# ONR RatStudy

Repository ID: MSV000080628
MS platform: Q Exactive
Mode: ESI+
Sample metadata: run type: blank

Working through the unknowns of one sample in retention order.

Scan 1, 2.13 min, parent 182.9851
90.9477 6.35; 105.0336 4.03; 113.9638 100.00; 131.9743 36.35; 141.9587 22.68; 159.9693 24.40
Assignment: Likely inorganic or metal-containing ion.

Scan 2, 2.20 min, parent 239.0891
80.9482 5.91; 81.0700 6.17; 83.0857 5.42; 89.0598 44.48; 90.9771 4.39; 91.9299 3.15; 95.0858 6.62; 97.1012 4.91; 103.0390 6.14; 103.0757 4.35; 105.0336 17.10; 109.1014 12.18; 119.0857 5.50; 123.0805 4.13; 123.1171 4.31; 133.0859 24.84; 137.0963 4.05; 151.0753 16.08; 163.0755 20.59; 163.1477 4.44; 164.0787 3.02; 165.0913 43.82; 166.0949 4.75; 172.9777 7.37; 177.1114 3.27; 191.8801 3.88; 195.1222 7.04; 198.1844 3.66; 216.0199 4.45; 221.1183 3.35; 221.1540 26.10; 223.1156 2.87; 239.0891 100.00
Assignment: Likely formula C10H16O5 ([M+Na]+, ion C10H16NaO5+). This ion alone may not settle the call.
Annotated peaks: 81.0700 = C6H9+; 83.0857 = C6H11+; 89.0598 = C4H9O2+; 95.0858 = C7H11+; 97.1012 = C7H13+; 103.0390 = C4H7O3+; 103.0757 = C5H11O2+; 105.0336 = C7H5O+; 109.1014 = C8H13+; 119.0857 = C9H11+; 123.0805 = C8H11O+; 133.0859 = C6H13O3+; 137.0963 = C9H13O+; 151.0753 = C9H11O2+; 163.0755 = C10H11O2+; 165.0913 = C10H13O2+; 239.0891 = C10H16NaO5+ precursor

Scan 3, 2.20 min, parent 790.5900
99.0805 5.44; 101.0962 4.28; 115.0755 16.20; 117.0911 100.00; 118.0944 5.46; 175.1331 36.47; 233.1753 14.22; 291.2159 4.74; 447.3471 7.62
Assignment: Tentatively CC(O)COC(C)COC(C)COC(C)COC(C)COC(C)COC(C)COC(C)COC(C)COC(C)COC(C)COC(C)COC(C)CO or a related isomer (C39H80O14, [M+NH4]+). Class: Organooxygen compounds.
Chance of each structure for C39H80O14 [M+NH4]+: CC(O)COC(C)COC(C)COC(C)COC(C)COC(C)COC(C)COC(C)COC(C)COC(C)COC(C)COC(C)COC(C)CO: 44%; not listed: 56%
Annotated peaks: 99.0805 = C6H11O+; 101.0962 = C6H13O+; 115.0755 = C6H11O2+; 117.0911 = C6H13O2+; 175.1331 = C9H19O3+; 233.1753 = C12H25O4+; 291.2159 = C15H31O5+

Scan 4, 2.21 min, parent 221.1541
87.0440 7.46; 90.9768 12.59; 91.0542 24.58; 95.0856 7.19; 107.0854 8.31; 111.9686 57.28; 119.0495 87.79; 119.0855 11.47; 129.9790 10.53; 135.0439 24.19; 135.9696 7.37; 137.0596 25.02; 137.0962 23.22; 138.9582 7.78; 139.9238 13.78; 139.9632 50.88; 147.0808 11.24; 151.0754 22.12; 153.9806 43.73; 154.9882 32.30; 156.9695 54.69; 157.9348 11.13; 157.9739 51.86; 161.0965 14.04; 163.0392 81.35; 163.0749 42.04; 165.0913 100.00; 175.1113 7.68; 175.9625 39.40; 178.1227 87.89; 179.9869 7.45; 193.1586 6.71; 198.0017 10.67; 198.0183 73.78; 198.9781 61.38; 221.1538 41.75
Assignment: Likely formula C14H20O2 ([M+H]+, ion C14H21O2+). Some main peaks are unassigned, so the spectrum may be mixed.

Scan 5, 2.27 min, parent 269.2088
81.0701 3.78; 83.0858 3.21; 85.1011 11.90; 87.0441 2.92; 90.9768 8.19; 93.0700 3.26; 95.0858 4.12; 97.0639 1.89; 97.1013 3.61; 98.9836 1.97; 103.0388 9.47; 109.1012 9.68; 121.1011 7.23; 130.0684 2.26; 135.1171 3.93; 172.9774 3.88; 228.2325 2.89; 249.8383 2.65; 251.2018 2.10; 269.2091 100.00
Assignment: Likely inorganic or metal-containing ion. This scan alone may not settle the call.

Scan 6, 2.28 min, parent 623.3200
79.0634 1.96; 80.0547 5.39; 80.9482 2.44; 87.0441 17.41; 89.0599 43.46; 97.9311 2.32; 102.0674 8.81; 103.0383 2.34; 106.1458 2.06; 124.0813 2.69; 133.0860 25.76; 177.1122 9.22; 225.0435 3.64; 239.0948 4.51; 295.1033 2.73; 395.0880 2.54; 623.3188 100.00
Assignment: Unknown.

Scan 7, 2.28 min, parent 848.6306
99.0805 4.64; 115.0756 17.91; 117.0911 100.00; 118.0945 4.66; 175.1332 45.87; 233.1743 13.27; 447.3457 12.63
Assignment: Tentatively CC(O)COC(C)COC(C)COC(C)COC(C)COC(C)COC(C)COC(C)COC(C)COC(C)COC(C)COC(C)COC(C)COC(C)CO or a related isomer (C42H86O15, [M+NH4]+). Class: Organooxygen compounds.
Chance of each structure for C42H86O15 [M+NH4]+: CC(O)COC(C)COC(C)COC(C)COC(C)COC(C)COC(C)COC(C)COC(C)COC(C)COC(C)COC(C)COC(C)COC(C)CO: 46%; not listed: 54%
Annotated peaks: 99.0805 = C6H11O+; 115.0756 = C6H11O2+; 117.0911 = C6H13O2+; 175.1332 = C9H19O3+; 233.1743 = C12H25O4+; 447.3457 = C28H47O4+

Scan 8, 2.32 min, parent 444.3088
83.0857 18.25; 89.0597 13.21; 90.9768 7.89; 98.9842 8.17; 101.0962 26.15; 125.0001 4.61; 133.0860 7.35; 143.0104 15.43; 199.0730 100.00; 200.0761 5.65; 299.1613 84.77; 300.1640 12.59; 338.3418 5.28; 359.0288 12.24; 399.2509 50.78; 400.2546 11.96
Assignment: Likely formula C20H43O7P ([M+NH4]+, ion C20H47NO7P+).
Annotated peaks: 83.0857 = C6H11+; 89.0597 = C4H9O2+; 98.9842 = H4O4P+; 101.0962 = C6H13O+; 125.0001 = C2H6O4P+; 133.0860 = C6H13O3+; 143.0104 = C2H8O5P+; 199.0730 = C6H16O5P+; 299.1613 = C12H28O6P+; 399.2509 = C18H40O7P+

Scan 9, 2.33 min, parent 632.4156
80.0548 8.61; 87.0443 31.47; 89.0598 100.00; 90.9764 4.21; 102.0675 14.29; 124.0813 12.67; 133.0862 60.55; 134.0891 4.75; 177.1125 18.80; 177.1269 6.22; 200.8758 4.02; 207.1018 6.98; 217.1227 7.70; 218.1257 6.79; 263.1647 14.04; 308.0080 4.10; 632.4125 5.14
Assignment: Unknown.

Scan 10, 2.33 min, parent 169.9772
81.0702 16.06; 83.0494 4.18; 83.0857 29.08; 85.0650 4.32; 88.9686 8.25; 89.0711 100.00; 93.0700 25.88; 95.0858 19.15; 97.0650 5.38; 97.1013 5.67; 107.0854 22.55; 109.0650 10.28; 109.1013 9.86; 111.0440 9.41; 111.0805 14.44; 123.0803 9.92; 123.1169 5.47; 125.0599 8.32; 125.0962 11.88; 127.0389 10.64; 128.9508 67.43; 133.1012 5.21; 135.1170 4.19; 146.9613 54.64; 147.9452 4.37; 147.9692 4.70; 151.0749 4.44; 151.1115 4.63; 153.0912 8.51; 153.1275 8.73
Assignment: Unknown.

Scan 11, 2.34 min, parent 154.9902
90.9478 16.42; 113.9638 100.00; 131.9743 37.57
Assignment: Likely iron adduct ion: FeC4H7N2O+.

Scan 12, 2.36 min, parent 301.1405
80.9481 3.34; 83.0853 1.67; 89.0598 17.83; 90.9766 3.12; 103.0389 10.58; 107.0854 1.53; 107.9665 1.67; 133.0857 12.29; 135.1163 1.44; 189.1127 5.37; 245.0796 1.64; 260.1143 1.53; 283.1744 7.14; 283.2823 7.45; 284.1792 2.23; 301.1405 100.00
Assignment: Tentative composition C16H22NaO4+.
Chance of each structure for C16H22O4 [M+Na]+: Dibutyl phthalate, CCCCOC(=O)c1ccccc1C(=O)OCCCC: 13%; not listed: 87%
Annotated peaks: 83.0853 = C6H11+; 103.0389 = C4H7O3+; 107.0854 = C8H11+; 135.1163 = C10H15+; 189.1127 = C9H17O4+; 245.0796 = C12H14NaO4+; 301.1405 = C16H22NaO4+ precursor

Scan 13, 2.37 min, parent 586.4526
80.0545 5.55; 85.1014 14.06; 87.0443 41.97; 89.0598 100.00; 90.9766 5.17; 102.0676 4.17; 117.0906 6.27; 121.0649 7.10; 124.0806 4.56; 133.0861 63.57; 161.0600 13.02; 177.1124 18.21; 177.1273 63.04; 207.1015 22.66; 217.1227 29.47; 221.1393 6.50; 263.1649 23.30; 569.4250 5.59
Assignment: Tentative composition C29H64NO10+.
Chance of each structure for C29H60O10 [M+NH4]+: CCCCCCCCCCCOCCOCCOCCOCCOCCOCCOCCOCCOCCO: 14%; not listed: 86%
Annotated peaks: 85.1014 = C6H13+; 87.0443 = C4H7O2+; 89.0598 = C4H9O2+; 117.0906 = C6H13O2+; 121.0649 = C8H9O+; 133.0861 = C6H13O3+; 161.0600 = C10H9O2+; 177.1124 = C8H17O4+; 177.1273 = C12H17O+; 207.1015 = C12H15O3+; 217.1227 = C14H17O2+; 221.1393 = C10H21O5+; 263.1649 = C16H23O3+; 569.4250 = C29H61O10+

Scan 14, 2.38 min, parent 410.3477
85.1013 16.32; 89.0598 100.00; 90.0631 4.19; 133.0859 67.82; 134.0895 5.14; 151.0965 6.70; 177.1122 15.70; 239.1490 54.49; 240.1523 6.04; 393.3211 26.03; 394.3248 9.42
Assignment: Tentatively 2-[2-[2-[2-(2-undecoxyethoxy)ethoxy]ethoxy]ethoxy]ethanol, CCCCCCCCCCCOCCOCCOCCOCCOCCO or a related isomer (C21H44O6, [M+NH4]+). Class: Organooxygen compounds.
Chance of each structure for C21H44O6 [M+NH4]+: 2-[2-[2-[2-(2-undecoxyethoxy)ethoxy]ethoxy]ethoxy]ethanol, CCCCCCCCCCCOCCOCCOCCOCCOCCO: 39%; CC(C)CCCCCCCCOCCOCCOCCOCCOCCO: 5%; not listed: 56%
Annotated peaks: 85.1013 = C6H13+; 151.0965 = C6H15O4+; 239.1490 = C10H23O6+; 393.3211 = C21H45O6+

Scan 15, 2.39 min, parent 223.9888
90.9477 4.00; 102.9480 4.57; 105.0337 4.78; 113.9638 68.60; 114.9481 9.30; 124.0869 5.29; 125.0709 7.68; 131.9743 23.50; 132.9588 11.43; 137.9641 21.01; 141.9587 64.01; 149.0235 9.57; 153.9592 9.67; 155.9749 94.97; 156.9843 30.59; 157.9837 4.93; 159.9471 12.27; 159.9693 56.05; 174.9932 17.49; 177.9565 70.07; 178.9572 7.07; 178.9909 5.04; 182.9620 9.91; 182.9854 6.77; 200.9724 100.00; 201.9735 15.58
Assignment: Likely inorganic or metal-containing ion.

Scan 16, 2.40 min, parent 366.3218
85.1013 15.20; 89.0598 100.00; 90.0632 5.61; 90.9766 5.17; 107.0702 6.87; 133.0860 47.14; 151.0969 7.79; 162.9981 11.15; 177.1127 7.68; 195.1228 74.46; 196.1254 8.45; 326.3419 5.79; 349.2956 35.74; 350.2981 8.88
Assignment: Tentatively 2-[2-[2-(2-undecoxyethoxy)ethoxy]ethoxy]ethanol, CCCCCCCCCCCOCCOCCOCCOCCO or a related isomer (C19H40O5, [M+NH4]+). Class: Organooxygen compounds.
Chance of each structure for C19H40O5 [M+NH4]+: 2-[2-[2-(2-undecoxyethoxy)ethoxy]ethoxy]ethanol, CCCCCCCCCCCOCCOCCOCCOCCO: 31%; not listed: 69%
Annotated peaks: 85.1013 = C6H13+; 107.0702 = C4H11O3+; 151.0969 = C6H15O4+; 195.1228 = C8H19O5+; 349.2956 = C19H41O5+
